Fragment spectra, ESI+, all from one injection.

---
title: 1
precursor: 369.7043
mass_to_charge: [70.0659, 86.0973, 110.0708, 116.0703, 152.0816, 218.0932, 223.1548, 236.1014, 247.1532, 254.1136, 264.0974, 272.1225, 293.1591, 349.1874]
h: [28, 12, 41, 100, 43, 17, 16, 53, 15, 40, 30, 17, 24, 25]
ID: Fragments with one fitting formula: 116.0703 C5H10NO2+, 86.0973 C5H12N+, 70.0659 C4H8N+. Commonly read as 70.0659 (proline immonium), though other structures fit. No confident formula. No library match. tR 3.0 min.

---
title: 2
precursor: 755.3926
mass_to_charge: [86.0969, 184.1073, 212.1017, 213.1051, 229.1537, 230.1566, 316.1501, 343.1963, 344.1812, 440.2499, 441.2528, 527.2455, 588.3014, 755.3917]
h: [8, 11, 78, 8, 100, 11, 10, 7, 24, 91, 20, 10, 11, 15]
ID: Fragments: 229.1537 C11H21N2O3+, 212.1017 C9H14N3O3+, 184.1073 C8H14N3O2+. Ion C33H55N8O12+, likely [M+H]+ of C33H54N8O12; structure open. Confidence 0.78. tR 3.0 min.

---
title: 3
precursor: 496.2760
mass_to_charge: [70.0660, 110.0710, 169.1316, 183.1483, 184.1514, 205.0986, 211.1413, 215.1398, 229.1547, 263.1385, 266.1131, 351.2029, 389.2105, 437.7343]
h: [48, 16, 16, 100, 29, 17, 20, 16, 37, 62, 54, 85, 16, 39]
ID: Fragments: 266.1131 C12H16N3O4+, 263.1385 C14H19N2O3+, 183.1483 C10H19N2O+. Ion C23H38N5O7+, likely [M+H]+ of C23H37N5O7; structure open. Confidence 0.76. tR 3.1 min.
Candidates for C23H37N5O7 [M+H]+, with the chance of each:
CCC(C)C(NC(=O)C1CCCN1C(=O)CNC(=O)C1CCC(=O)N1)C(=O)NC(C(=O)O)C(C)C (in silico) 9%
CC(C)CC(NC(=O)C1CCCN1C(=O)CNC(=O)C1CCC(=O)N1)C(=O)NC(C(=O)O)C(C)C (in silico) 3%
other 88%

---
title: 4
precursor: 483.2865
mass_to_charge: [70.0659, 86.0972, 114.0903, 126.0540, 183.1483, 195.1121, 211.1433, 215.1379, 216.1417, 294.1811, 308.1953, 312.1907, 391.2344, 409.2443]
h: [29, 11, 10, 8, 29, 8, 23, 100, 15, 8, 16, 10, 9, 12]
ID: Fragments with one fitting formula: 86.0972 C5H12N+, 70.0659 C4H8N+. Commonly read as 70.0659 (proline immonium), though other structures fit. No confident formula. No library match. tR 3.1 min.

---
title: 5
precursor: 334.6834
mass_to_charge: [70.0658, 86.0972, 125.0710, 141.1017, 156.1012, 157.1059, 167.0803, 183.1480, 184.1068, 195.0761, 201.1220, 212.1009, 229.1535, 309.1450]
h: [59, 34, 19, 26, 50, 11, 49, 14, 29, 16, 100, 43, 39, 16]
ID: Fragments with one fitting formula: 86.0972 C5H12N+, 70.0658 C4H8N+. Commonly read as 86.0972 (leucine or isoleucine immonium), 70.0658 (proline immonium), though other structures fit. No confident formula. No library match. tR 3.1 min.

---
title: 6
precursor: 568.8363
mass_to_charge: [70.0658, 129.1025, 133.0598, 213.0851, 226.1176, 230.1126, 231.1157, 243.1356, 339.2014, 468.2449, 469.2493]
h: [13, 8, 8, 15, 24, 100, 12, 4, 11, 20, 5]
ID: Fragments with one fitting formula: 129.1025 C6H13N2O+, 70.0658 C4H8N+. No confident formula. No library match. tR 3.1 min.

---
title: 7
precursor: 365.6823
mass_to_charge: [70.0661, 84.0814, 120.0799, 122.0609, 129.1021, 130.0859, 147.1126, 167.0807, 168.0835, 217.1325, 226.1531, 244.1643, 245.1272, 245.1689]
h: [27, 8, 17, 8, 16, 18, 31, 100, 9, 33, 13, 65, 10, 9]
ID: Fragments with one fitting formula: 122.0609 C7H8NO+, 84.0814 C5H10N+, 70.0661 C4H8N+. Commonly read as 70.0661 (proline immonium), though other structures fit. No confident formula. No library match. tR 3.1 min.

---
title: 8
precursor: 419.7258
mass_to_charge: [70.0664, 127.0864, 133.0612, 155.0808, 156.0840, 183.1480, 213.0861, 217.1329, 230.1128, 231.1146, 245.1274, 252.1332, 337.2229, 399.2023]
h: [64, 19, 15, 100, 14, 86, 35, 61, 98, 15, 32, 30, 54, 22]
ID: No confident formula. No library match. tR 3.1 min.

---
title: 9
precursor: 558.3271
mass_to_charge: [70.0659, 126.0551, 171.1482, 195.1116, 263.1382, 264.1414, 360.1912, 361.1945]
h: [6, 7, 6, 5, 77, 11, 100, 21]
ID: Main product ions: 360.1912 C19H26N3O4+, 263.1382 C14H19N2O3+. [M+H]+ of C29H43N5O6; probably CC(C)C(N)C(=O)NC(C(=O)N1CCCC1C(=O)N1CCCC1C(=O)NC(Cc1ccccc1)C(=O)O)C(C)C or a near isomer. Class: Polypeptides. Confidence 0.79. tR 3.1 min.
Candidates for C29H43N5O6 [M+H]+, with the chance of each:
CC(C)C(N)C(=O)NC(C(=O)N1CCCC1C(=O)N1CCCC1C(=O)NC(Cc1ccccc1)C(=O)O)C(C)C 79%
other 21%

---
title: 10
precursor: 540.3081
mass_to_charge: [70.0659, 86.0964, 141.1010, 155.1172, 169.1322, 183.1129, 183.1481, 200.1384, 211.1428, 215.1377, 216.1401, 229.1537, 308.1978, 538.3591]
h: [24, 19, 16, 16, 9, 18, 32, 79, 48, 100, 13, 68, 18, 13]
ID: Fragments with one fitting formula: 86.0964 C5H12N+, 70.0659 C4H8N+. Commonly read as 86.0964 (leucine or isoleucine immonium), 70.0659 (proline immonium), though other structures fit. No confident formula. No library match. tR 3.2 min.

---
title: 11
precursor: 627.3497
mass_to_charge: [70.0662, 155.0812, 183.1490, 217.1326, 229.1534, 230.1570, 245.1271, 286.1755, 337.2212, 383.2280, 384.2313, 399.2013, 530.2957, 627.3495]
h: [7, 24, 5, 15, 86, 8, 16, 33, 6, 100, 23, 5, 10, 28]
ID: Assigned ions: 383.2280 C18H31N4O5+, 286.1755 C13H24N3O4+, 229.1534 C11H21N2O3+. [M+H]+ of C32H46N6O7; probably Isoleucine, L-prolyl-phenylalanyl-prolylglycyl-prolyl-, CCC(C)C(NC(=O)C1CCCN1C(=O)CNC(=O)C1CCCN1C(=O)C(Cc1ccccc1)NC(=O)C1CCCN1)C(=O)O or a near isomer. Class: Polypeptides. Confidence 0.71. tR 3.2 min.
Candidates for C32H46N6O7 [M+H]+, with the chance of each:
Isoleucine, L-prolyl-phenylalanyl-prolylglycyl-prolyl-, CCC(C)C(NC(=O)C1CCCN1C(=O)CNC(=O)C1CCCN1C(=O)C(Cc1ccccc1)NC(=O)C1CCCN1)C(=O)O 71%
CC(C)CC(NC(=O)C1CCCN1C(=O)CNC(=O)C1CCCN1C(=O)C(Cc1ccccc1)NC(=O)C1CCCN1)C(=O)O (in silico) 3%
other 26%

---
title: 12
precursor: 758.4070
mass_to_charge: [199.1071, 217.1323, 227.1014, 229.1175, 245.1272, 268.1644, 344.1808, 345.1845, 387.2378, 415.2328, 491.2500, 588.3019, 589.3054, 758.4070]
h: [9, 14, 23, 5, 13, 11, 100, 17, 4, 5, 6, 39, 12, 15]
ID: Peaks explained: 268.1644 C13H22N3O3+, 245.1272 C14H17N2O2+, 217.1323 C13H17N2O+. Ion C37H56N7O10+, likely [M+H]+ of C37H55N7O10; structure open. Confidence 0.88. tR 3.2 min.
Candidates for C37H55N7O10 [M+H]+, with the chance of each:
CC(NC(=O)C(N)C(C)C)C(=O)N1CCCC1C(=O)NC(Cc1ccccc1)C(=O)N1CCCC1C(=O)NC(CCC(=O)O)C(=O)NC(C(=O)O)C(C)C (in silico) 22%
other 78%

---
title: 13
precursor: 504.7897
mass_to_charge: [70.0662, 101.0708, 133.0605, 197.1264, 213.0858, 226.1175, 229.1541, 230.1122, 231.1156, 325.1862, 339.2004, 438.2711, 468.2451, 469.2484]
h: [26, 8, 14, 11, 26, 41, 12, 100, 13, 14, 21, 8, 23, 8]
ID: Fragments with one fitting formula: 101.0708 C4H9N2O+, 70.0662 C4H8N+. Commonly read as 70.0662 (proline immonium), though other structures fit. No confident formula. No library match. tR 3.3 min.

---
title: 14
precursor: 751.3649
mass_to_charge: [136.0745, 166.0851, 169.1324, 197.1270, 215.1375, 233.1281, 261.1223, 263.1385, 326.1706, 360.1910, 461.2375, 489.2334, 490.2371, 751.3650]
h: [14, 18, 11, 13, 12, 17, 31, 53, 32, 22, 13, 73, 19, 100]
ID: Fragment formulas: 326.1706 C15H24N3O5+, 263.1385 C14H19N2O3+, 261.1223 C14H17N2O3+. [M+H]+ of C38H50N6O10; probably CC(C)C(NC(=O)C1CCCN1C(=O)C(N)Cc1ccc(O)cc1)C(=O)NC(CCC(=O)O)C(=O)N1CCCC1C(=O)NC(Cc1ccccc1)C(=O)O or a near isomer. Class: Carboxylic acids and derivatives. Confidence 0.77. tR 3.3 min.
Candidates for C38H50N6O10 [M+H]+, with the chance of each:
CC(C)C(NC(=O)C1CCCN1C(=O)C(N)Cc1ccc(O)cc1)C(=O)NC(CCC(=O)O)C(=O)N1CCCC1C(=O)NC(Cc1ccccc1)C(=O)O 77%
other 23%

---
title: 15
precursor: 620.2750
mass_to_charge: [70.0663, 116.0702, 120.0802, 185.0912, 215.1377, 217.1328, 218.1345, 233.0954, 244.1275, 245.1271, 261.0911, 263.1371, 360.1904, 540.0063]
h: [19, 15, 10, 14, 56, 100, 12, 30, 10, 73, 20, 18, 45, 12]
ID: Peaks explained: 245.1271 C14H17N2O2+, 217.1328 C13H17N2O+. Ion C29H42N5O8S+, likely [M+H]+ of C29H41N5O8S; structure open. Confidence 0.81. tR 3.3 min.

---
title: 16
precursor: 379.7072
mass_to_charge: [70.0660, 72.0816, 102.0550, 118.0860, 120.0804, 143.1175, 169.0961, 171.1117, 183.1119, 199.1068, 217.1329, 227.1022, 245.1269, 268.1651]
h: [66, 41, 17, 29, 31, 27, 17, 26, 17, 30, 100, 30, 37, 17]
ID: Fragments with one fitting formula: 120.0804 C8H10N+, 118.0860 C5H12NO2+, 102.0550 C4H8NO2+, 72.0816 C4H10N+, 70.0660 C4H8N+. Commonly read as 120.0804 (phenylalanine immonium), 70.0660 (proline immonium), though other structures fit. No confident formula. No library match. tR 3.3 min.

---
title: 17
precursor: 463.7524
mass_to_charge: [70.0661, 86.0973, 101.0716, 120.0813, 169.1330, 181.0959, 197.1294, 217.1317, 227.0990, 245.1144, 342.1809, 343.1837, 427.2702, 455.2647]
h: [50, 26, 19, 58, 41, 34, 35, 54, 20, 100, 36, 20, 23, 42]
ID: Fragments with one fitting formula: 120.0813 C8H10N+, 101.0716 C4H9N2O+, 86.0973 C5H12N+, 70.0661 C4H8N+. Commonly read as 120.0813 (phenylalanine immonium), 86.0973 (leucine or isoleucine immonium), 70.0661 (proline immonium), though other structures fit. No confident formula. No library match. tR 3.4 min.

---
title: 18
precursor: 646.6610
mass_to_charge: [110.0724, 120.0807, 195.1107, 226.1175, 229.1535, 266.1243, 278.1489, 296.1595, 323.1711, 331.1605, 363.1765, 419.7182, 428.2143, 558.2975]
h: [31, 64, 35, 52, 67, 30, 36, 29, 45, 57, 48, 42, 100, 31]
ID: Fragments with one fitting formula: 120.0807 C8H10N+. Commonly read as 120.0807 (phenylalanine immonium), though other structures fit. No confident formula. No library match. tR 3.4 min.

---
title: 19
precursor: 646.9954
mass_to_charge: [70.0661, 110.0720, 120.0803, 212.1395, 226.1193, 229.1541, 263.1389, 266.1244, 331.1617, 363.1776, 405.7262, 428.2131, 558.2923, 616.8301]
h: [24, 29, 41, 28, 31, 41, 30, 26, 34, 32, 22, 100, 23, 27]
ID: Fragments with one fitting formula: 120.0803 C8H10N+, 70.0661 C4H8N+. Commonly read as 120.0803 (phenylalanine immonium), 70.0661 (proline immonium), though other structures fit. No confident formula. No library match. tR 3.5 min.

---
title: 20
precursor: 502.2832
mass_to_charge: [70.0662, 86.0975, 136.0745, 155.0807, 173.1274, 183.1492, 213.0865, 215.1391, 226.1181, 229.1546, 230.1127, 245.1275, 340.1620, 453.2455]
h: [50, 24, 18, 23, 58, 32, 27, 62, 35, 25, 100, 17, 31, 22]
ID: Fragments with one fitting formula: 70.0662 C4H8N+. Commonly read as 70.0662 (proline immonium), though other structures fit. No confident formula. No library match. tR 3.5 min.

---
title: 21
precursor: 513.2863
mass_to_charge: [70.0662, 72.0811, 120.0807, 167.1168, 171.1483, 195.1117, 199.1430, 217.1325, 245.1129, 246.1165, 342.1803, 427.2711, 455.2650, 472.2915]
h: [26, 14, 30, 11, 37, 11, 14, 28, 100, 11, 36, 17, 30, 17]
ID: Fragments with one fitting formula: 120.0807 C8H10N+, 72.0811 C4H10N+, 70.0662 C4H8N+. Commonly read as 120.0807 (phenylalanine immonium), 70.0662 (proline immonium), though other structures fit. No confident formula. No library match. tR 3.5 min.

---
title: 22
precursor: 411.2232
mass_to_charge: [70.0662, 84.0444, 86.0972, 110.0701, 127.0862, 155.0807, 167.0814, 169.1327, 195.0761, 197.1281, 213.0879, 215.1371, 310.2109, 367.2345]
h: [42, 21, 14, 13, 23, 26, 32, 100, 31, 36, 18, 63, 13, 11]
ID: Neutral losses: CO2 to 367.2345. Fragments with one fitting formula: 86.0972 C5H12N+, 84.0444 C4H6NO+, 70.0662 C4H8N+. Commonly read as 84.0444 (glutamate or glutamine fragment), 70.0662 (proline immonium), though other structures fit. Formula candidates: C19H31N4O6+ 0.10. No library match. tR 3.5 min.

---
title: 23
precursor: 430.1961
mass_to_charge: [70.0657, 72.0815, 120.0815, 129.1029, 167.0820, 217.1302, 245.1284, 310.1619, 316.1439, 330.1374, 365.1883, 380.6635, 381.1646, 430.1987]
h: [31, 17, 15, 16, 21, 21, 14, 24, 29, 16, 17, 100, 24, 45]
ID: Fragments with one fitting formula: 129.1029 C6H13N2O+, 120.0815 C8H10N+, 72.0815 C4H10N+, 70.0657 C4H8N+. Commonly read as 70.0657 (proline immonium), though other structures fit. No confident formula. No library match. tR 3.5 min.

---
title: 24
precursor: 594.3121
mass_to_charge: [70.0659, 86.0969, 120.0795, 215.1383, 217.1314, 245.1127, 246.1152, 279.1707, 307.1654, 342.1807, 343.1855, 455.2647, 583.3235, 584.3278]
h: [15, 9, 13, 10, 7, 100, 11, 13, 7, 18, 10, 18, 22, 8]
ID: Fragments with one fitting formula: 86.0969 C5H12N+, 70.0659 C4H8N+. Commonly read as 70.0659 (proline immonium), though other structures fit. No confident formula. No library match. tR 3.5 min.

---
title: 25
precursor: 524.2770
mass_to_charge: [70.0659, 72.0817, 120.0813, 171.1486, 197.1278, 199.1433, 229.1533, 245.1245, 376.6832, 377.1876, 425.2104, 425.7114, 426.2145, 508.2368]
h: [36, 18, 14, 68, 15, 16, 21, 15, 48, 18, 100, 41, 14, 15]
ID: Fragments with one fitting formula: 120.0813 C8H10N+, 72.0817 C4H10N+, 70.0659 C4H8N+. Commonly read as 70.0659 (proline immonium), though other structures fit. No confident formula. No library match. tR 3.5 min.

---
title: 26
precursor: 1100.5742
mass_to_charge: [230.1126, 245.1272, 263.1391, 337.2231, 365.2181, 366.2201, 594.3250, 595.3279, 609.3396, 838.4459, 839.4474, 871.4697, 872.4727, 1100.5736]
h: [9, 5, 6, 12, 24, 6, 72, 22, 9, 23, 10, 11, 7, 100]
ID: Peaks explained: 263.1391 C14H19N2O3+, 245.1272 C14H17N2O2+. Ion formula C55H78N11O13+; adduct and structure open. Confidence 0.98. tR 3.6 min.

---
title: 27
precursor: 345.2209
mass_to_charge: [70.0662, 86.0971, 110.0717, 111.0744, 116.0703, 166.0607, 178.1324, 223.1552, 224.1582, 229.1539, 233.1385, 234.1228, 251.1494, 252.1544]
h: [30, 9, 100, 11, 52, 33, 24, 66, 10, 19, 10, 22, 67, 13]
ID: Fragments with one fitting formula: 116.0703 C5H10NO2+, 86.0971 C5H12N+. No confident formula. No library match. tR 3.6 min.

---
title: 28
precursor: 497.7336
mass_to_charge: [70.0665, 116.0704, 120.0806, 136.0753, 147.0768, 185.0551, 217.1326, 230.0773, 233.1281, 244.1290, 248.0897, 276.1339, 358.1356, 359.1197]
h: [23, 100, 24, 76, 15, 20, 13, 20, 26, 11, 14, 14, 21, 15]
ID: Fragments with one fitting formula: 120.0806 C8H10N+, 116.0704 C5H10NO2+. Commonly read as 120.0806 (phenylalanine immonium), though other structures fit. No confident formula. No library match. tR 3.6 min.

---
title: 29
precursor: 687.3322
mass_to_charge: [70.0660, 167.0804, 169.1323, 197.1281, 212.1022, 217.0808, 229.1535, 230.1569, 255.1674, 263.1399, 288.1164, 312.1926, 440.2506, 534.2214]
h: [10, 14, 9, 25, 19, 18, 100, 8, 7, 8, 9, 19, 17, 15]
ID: Fragments with one fitting formula: 70.0660 C4H8N+. No confident formula. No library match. tR 3.7 min.

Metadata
Mass spectrometer: impact
Study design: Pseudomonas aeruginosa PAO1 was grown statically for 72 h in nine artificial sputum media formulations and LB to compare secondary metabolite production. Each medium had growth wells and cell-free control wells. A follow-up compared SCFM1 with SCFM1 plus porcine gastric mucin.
Time: 72 h
Setting: static 24-well plate, 37 C
Medium: LB
Run type: medium control
Project: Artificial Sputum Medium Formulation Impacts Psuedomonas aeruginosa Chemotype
Keywords: artificial sputum medium, ASM, Biofilm
Accession: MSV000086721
